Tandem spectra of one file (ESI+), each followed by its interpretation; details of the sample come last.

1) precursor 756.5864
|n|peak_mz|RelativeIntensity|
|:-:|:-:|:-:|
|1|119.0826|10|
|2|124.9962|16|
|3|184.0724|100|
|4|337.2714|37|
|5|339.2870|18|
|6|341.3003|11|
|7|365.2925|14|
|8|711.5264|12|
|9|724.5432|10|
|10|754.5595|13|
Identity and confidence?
Mass differences fit C2H7N to 711.5264. Assigned ions: 339.2870 C21H39O3+, 337.2714 C21H37O3+. Tentative composition C43H83NO7P+. Retention time: 528 s.

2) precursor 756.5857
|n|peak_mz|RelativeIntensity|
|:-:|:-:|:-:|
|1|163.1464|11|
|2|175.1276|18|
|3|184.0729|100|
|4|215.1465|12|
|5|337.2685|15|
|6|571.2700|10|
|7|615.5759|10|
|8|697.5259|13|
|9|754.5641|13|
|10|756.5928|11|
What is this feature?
Unknown. Retention time: 572 s.

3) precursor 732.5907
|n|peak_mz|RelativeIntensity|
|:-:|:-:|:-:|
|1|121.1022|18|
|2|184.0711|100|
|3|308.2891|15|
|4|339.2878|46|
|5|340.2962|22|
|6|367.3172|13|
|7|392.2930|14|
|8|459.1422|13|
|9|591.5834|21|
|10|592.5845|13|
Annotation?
By mass alone: 121.1022 C9H13+. Retention time: 481 s.

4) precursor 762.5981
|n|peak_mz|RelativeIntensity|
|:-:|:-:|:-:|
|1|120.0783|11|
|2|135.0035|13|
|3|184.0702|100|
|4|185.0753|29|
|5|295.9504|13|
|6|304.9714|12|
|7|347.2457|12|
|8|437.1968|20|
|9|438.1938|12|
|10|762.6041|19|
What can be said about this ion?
Tentative composition C42H85NO8P+. Retention time: 390 s.

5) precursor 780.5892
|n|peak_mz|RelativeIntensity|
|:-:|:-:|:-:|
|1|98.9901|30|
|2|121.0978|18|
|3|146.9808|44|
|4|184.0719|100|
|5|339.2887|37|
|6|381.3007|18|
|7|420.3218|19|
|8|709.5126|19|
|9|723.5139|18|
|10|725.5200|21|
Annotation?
Fragments: 420.3218 C22H47NO4P+, 339.2887 C21H39O3+. Tentative composition C45H83NO7P+. Retention time: 548 s.

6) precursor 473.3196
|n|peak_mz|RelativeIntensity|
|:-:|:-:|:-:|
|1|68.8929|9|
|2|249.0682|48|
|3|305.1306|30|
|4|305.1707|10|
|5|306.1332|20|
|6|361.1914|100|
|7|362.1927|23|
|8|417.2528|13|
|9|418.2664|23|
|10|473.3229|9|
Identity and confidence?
Likely formula C29H45O3P ([M+H]+, ion C29H46O3P+). Likely class: Benzene and substituted derivatives. Retention time: 582 s.
Chance of each structure for C29H45O3P [M+H]+: 0.25 CC(C)(C)c1ccc(OP(C)(=O)Oc2ccc(C(C)(C)C)cc2C(C)(C)C)c(C(C)(C)C)c1; 0.14 bis(2,4-ditert-butylphenyl) methyl phosphite, COP(Oc1ccc(C(C)(C)C)cc1C(C)(C)C)Oc1ccc(C(C)(C)C)cc1C(C)(C)C; 0.11 Cc1cc(C(C)(C)C)c(OP(O)Oc2ccc(C(C)(C)C)cc2C(C)(C)C)c(C(C)(C)C)c1; 0.50 not listed

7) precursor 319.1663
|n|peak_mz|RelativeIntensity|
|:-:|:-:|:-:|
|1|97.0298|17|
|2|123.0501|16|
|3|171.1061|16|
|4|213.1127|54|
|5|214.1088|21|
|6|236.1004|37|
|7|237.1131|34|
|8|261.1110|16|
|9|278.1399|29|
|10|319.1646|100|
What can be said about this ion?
No confident match or formula. Retention time: 573 s.

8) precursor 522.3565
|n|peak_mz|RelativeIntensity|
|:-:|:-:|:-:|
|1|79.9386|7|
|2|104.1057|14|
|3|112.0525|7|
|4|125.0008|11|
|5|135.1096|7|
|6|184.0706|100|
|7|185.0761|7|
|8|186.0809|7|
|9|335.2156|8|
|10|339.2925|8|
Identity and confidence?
The ion is C26H53NO7P+. Retention time: 407 s.

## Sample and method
Sample origin: Homo sapiens
Instrument: maXis
Study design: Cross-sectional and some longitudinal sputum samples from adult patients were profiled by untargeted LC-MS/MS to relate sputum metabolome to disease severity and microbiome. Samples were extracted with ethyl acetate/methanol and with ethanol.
Sample: method: C18 reversed-phase, positive ESI, maXis qTOF; material: mouth rinse
Title: Cross Sectional CF Sputum Samples
Repository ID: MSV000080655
